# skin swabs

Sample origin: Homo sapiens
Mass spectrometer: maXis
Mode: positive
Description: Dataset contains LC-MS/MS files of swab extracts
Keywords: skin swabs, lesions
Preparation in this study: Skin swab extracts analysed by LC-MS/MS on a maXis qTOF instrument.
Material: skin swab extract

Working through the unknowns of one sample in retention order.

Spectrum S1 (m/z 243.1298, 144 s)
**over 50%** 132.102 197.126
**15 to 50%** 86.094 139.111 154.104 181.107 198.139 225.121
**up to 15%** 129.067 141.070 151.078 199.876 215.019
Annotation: Mass differences fit H2O to 225.121, CH2O2 to 197.126. By mass alone: 86.094 C5H12N+. Formula: undetermined. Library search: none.

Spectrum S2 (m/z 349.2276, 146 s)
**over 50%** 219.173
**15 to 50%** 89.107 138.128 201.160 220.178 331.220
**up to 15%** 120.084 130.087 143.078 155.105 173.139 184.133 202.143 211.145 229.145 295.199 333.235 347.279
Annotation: By mass alone: 89.107 C4H13N2+. Tentative formulas, best first: C15H33N4O3S+ (score 0.32, explains 80%). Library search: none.

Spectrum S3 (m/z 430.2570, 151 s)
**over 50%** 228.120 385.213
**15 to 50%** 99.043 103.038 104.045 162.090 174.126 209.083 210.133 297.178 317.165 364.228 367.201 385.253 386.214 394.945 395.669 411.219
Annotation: By mass alone: 103.038 C4H7O3+. Formula: undetermined. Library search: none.

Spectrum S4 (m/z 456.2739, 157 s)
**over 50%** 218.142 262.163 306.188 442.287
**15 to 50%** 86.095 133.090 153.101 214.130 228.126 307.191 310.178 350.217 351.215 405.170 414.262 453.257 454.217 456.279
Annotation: Mass differences fit C2H2O to 414.262. By mass alone: 86.095 C5H12N+. Formula: undetermined. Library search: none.

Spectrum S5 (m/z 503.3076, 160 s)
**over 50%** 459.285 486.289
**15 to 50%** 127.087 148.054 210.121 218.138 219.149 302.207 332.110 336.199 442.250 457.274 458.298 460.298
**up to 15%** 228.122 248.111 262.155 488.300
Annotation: Best ion formula, uncertain: C22H47O12+. This scan alone may not settle the call. Much of the strong signal is not assigned to this ion.

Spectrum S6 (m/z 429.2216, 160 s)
**over 50%** 228.122
**15 to 50%** 119.048 179.134 226.103 [C9H17NNaO4+] 234.168 [C11H24NO4+ (C7H10NNaO4 lost)] 242.111 267.131 [C11H20N2NaO4+ (C7H14O4 lost)] 278.126 [C11H20NO7+ (C7H14NNaO lost)] 279.105 281.096 284.141 316.125 369.222 385.240
**up to 15%** 175.094 228.091 253.129 [C10H21O7+ (C8H13N2NaO lost)] 414.137
Annotation: [2M+Na]+ of C9H17NO4; a weak lead is 3-hydroxypropionyl leucine, CC(C)CC(NC(=O)CCO)C(=O)O or something close to it. Another ion of the same compound would help confirm this. (p = 0.57)

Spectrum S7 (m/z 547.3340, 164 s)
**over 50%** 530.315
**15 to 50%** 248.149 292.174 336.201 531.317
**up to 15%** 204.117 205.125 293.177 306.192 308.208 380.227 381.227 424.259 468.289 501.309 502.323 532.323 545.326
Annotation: Best ion formula, uncertain: C24H51O13+. This scan alone may not settle the call.

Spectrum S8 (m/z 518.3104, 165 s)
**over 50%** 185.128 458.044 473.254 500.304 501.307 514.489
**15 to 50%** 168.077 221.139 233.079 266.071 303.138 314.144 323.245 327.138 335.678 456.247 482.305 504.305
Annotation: Mass differences fit C2H7N to 473.254. Formula: undetermined. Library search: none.

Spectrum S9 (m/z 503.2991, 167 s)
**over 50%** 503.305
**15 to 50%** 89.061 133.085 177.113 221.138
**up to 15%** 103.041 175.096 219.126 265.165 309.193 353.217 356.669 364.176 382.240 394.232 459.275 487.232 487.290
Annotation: By mass alone: 89.061 C4H9O2+. Formula: undetermined. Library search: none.

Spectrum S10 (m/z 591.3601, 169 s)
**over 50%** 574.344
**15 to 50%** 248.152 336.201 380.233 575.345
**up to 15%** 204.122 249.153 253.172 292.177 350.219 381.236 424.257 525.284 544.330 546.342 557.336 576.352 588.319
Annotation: Best ion formula, uncertain: C26H55O14+. This scan alone may not settle the call. Much of the strong signal is not assigned to this ion.

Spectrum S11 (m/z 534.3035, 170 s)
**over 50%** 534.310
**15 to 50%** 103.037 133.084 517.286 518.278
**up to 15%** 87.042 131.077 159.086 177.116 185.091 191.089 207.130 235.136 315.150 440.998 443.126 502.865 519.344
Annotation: By mass alone: 103.037 C4H7O3+, 87.042 C4H7O2+. Formula: undetermined. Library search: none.

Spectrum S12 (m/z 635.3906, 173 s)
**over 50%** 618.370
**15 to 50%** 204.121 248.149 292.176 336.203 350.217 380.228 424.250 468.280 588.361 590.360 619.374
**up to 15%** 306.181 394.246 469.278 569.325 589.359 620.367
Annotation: Best ion formula, uncertain: C28H59O15+. This scan alone may not settle the call. Much of the strong signal is not assigned to this ion.

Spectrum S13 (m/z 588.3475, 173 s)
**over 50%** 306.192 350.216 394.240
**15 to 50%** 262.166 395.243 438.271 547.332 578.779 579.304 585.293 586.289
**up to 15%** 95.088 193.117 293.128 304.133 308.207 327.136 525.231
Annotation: Formula: undetermined. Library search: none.

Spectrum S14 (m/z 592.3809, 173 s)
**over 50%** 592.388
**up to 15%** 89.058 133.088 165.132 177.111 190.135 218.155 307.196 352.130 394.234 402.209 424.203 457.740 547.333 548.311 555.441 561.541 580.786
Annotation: By mass alone: 89.058 C4H9O2+. Formula: undetermined. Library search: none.

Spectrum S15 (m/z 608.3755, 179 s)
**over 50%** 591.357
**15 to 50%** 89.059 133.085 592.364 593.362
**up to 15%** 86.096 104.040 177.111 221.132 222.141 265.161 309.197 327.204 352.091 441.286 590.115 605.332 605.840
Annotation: By mass alone: 89.059 C4H9O2+, 86.096 C5H12N+. Formula: undetermined. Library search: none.
